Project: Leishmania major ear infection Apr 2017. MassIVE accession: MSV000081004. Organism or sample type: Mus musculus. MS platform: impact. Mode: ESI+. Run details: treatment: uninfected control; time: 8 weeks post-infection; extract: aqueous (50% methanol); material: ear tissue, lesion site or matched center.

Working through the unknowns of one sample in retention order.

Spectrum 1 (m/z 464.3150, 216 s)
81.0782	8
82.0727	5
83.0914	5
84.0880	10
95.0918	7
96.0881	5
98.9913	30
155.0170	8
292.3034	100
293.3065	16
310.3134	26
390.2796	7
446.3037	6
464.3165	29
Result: Likely the lipid LPE O-18:2 (C23H46NO6P, [M+H]+). Estimated probability 0.79.
Peak formulas, by exact mass: 464.3165 C23H47NO6P+ precursor | 446.3037 C23H45NO5P+ (H2O lost) | 390.2796 C20H41NO4P+ (C3H6O2 lost) | 310.3134 C20H40NO+ (C3H7O5P lost) | 292.3034 C20H38N+ (C3H9O6P lost)

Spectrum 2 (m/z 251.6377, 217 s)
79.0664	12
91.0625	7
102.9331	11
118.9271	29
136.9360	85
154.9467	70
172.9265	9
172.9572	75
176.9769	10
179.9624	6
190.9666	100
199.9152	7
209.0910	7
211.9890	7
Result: Likely inorganic or metal-containing ion. Estimated probability 0.80.

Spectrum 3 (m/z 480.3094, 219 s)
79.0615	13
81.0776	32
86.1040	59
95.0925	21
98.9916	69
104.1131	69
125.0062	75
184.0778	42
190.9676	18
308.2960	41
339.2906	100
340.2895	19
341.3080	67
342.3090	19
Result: The ion is C23H47NO7P+. Some main peaks are unassigned, so the spectrum may be mixed.

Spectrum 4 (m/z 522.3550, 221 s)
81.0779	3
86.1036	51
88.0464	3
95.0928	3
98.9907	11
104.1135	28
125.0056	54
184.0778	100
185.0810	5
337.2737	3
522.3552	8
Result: The ion is C26H53NO7P+. This scan alone may not settle the call. Some main peaks are unassigned, so the spectrum may be mixed.

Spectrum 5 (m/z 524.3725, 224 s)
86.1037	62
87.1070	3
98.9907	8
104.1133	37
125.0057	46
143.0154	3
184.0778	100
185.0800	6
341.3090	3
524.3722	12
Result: The ion is C26H55NO7P+. This scan alone may not settle the call. Some main peaks are unassigned, so the spectrum may be mixed.

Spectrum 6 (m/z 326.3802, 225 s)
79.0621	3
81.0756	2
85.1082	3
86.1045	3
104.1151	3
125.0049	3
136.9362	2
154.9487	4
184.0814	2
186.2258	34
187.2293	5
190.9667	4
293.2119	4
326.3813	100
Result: The ion is C22H48N+. This scan alone may not settle the call.

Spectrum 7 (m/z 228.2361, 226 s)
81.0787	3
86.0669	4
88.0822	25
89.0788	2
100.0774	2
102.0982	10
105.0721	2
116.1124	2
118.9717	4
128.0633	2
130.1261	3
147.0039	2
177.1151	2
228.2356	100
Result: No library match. No confident formula.

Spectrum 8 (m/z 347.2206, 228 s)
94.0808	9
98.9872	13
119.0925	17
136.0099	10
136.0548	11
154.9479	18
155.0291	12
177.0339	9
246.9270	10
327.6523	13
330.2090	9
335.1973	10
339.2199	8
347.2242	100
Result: Ion formula probably C21H31O4+. This scan alone may not settle the call.

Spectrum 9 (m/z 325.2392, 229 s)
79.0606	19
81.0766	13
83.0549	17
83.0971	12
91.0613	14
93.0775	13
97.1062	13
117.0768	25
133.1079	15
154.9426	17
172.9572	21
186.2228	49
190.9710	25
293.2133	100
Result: Ion formula probably C19H33O4+. This spectrum alone may not be enough to confirm it. Some main peaks are unassigned, so the spectrum may be mixed.

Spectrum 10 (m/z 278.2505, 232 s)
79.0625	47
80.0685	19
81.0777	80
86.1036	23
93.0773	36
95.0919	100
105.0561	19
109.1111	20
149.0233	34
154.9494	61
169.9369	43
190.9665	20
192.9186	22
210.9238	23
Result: Ion formula probably C18H32NO+. This scan alone may not settle the call. Some main peaks are unassigned, so the spectrum may be mixed.

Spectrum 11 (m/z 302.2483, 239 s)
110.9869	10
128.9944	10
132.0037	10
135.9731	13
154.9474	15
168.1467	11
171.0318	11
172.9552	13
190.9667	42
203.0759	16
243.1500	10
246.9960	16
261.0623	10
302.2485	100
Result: Ion formula probably C20H32NO+. Some main peaks are unassigned, so the spectrum may be mixed.

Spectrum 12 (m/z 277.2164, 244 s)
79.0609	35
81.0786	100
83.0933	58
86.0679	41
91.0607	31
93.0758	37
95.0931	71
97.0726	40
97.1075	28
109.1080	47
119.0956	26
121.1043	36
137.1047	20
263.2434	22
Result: Ion formula probably C18H29O2+. This spectrum alone may not be enough to confirm it. Some main peaks are unassigned, so the spectrum may be mixed.

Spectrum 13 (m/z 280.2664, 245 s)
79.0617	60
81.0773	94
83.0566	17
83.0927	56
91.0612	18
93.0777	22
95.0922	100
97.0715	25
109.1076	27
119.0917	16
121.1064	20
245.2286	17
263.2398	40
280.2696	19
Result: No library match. No confident formula. Losses from the precursor: NH3 to 263.2398.

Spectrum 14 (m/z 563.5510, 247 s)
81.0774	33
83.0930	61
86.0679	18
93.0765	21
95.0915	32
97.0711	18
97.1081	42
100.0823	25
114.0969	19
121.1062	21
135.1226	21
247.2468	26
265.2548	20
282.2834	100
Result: The ion is C36H71N2O2+. Some main peaks are unassigned, so the spectrum may be mixed.

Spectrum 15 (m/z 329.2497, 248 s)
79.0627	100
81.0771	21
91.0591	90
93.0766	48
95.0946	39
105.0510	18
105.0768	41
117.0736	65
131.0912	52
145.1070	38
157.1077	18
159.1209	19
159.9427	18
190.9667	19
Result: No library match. No confident formula.
